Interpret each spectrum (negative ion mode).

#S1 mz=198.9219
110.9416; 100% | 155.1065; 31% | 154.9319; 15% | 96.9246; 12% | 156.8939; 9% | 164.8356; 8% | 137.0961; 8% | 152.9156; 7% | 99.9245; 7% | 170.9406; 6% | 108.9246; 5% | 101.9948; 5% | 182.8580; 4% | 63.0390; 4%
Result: Reads as inorganic or metal-containing ion. RT = 3.1 min CE 21.5.

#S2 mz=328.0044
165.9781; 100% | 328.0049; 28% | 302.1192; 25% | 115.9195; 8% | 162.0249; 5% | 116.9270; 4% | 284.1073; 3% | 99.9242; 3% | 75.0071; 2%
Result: Reads as inorganic or metal-containing ion. RT = 2.9 min CE 21.5.

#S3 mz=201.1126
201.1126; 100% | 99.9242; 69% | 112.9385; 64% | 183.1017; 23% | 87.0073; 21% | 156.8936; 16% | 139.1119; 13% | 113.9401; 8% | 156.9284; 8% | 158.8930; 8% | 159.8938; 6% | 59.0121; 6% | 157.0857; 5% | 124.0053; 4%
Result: Fragments: 183.1017 C10H15O3-, 139.1119 C9H15O-. Ion C10H17O4-, likely [M-H]- of C10H18O4; structure open. The spectrum may be mixed. RT = 2.6 min CE 21.5.

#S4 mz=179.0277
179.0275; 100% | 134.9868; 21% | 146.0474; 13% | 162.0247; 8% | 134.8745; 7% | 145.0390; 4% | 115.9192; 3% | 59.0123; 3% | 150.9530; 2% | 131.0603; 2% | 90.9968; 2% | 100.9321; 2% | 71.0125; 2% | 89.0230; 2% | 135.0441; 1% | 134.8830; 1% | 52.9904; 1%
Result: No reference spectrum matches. No confident formula. Neutral losses: H2S to 145.0390. RT = 3.0 min CE 21.5.

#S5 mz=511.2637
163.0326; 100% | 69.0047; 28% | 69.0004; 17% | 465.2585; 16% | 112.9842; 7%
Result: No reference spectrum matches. No confident formula. Neutral losses: CH2O2 to 465.2585. RT = 2.5 min CE 21.5.

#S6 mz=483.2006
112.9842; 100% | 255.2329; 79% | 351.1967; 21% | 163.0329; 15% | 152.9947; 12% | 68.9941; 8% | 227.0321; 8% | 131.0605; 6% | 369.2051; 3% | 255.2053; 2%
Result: Ion formula probably C25H30F3O6-. Another ion of the same compound would help confirm this. The spectrum may be mixed. RT = 2.5 min CE 21.5.

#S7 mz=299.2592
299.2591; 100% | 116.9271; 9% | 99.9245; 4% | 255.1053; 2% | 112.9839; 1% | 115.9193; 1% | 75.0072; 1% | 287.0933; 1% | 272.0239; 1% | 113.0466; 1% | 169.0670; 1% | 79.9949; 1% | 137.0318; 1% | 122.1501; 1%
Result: Ion formula probably C18H35O3-. RT = 3.0 min CE 21.5.

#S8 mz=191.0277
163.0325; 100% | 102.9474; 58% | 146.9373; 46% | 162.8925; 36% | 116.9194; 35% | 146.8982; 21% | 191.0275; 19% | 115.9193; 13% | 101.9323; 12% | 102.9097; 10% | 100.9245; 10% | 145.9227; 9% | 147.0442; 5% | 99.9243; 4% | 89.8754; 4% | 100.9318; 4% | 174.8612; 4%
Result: Reads as inorganic or metal-containing ion. The spectrum may be mixed. RT = 2.5 min CE 21.5.

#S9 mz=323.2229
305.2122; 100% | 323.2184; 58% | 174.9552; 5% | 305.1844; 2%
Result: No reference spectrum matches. Candidate ion formulas, none certain: C19H31O4- (score 0.92, explains 54%). Top candidate: [M-H]- of C19H32O4. Neutral losses: H2O to 305.2122. RT = 3.3 min CE 21.5.

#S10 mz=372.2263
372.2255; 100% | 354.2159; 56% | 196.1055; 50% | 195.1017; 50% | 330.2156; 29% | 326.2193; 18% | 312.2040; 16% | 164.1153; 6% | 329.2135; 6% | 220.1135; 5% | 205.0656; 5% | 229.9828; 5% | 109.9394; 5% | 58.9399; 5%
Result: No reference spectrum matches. No confident formula. Neutral losses: H2O to 354.2159, C2H2O to 330.2156, CH2O2 to 326.2193, C2H4O2 to 312.2040. RT = 2.4 min CE 21.5.

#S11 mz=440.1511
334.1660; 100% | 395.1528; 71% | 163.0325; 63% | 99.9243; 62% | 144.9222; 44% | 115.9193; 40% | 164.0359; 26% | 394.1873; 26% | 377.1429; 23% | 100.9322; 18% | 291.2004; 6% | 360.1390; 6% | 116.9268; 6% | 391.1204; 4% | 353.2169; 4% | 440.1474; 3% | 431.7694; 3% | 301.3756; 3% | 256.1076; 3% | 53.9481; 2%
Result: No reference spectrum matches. Candidate ion formulas, none certain: C19H28N3O5P2- (score 0.12, explains 46%). The spectrum may be mixed. RT = 1.8 min CE 21.5.

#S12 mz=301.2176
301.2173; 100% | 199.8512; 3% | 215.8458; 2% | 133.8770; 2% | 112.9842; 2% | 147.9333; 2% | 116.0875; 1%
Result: Ion formula probably C20H29O2-. RT = 4.0 min CE 21.5.

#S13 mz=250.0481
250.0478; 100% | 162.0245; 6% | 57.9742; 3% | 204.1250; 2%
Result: Reads as inorganic or metal-containing ion. A better scan would help confirm this. The spectrum may be mixed. RT = 3.1 min CE 21.5.

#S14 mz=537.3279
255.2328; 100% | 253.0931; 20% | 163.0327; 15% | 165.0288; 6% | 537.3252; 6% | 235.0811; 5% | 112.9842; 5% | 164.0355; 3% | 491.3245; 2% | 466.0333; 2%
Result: Fragments: 255.2328 C16H31O2-, 253.0931 C9H17O8-. Ion formula probably C26H49O11-. RT = 3.6 min CE 21.5.

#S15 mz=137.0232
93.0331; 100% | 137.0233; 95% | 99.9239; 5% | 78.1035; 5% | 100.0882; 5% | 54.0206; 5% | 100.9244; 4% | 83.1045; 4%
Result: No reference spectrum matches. No confident formula. Neutral losses: CO2 to 93.0331. The spectrum may be mixed. RT = 4.1 min CE 21.5.

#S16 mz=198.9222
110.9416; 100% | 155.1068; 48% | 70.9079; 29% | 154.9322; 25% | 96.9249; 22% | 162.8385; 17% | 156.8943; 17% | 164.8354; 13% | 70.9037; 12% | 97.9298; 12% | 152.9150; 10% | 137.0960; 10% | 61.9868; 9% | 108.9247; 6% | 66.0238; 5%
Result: Reads as inorganic or metal-containing ion. The spectrum may be mixed. RT = 3.9 min CE 21.5.

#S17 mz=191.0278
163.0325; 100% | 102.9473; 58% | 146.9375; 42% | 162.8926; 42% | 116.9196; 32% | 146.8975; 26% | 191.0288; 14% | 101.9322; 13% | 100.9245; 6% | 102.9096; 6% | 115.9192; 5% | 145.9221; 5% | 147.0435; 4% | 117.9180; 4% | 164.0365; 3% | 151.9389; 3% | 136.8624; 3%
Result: Reads as inorganic or metal-containing ion. The spectrum may be mixed. RT = 4.2 min CE 21.5.

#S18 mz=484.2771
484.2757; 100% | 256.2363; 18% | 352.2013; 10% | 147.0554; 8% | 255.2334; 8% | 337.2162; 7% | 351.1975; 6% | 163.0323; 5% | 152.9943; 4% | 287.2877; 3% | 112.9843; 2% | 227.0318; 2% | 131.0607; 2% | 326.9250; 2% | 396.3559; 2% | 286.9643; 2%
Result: The ion is C22H44O9P-. What was isolated is the M+1 isotope of that ion. RT = 2.8 min CE 21.5.

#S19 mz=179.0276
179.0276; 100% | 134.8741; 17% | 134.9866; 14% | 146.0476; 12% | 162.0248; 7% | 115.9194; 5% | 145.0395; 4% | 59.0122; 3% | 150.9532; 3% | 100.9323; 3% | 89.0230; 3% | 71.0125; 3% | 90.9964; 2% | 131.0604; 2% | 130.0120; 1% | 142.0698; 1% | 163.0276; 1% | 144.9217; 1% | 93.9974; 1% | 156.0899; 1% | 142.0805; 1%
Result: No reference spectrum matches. No confident formula. The spectrum may be mixed. RT = 2.6 min CE 21.5.

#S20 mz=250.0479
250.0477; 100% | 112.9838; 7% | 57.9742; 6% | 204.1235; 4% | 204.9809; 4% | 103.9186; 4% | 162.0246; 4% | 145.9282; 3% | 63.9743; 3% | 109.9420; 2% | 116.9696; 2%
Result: Reads as inorganic or metal-containing ion. The spectrum may be mixed. RT = 4.0 min CE 21.5.

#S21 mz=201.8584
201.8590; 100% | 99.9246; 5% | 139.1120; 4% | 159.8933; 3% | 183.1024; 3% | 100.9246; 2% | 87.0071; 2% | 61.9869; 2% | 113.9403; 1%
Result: Reads as inorganic or metal-containing ion. The spectrum may be mixed. RT = 3.9 min CE 21.5.

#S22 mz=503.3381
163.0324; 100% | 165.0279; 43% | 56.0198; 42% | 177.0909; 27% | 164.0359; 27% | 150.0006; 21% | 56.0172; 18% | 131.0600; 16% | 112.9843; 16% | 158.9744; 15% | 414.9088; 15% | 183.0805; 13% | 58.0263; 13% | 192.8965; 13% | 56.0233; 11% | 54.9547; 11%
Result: Ion formula probably C30H47O6-. RT = 3.6 min CE 21.5.

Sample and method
Source: Solanum lycopersicum
MS platform: Thermo Q Exactive Plus Orbitrap
Sample: method: C30 reversed phase, negative mode; material: roots; treatment: control (no waterlogging); extract: isopropanol/chloroform/methanol lipid extraction; strain: Moneymaker; chromatography: Reversed phase; Thermo Accucore C30 (150 x 2.1mm,2.6um)
Study: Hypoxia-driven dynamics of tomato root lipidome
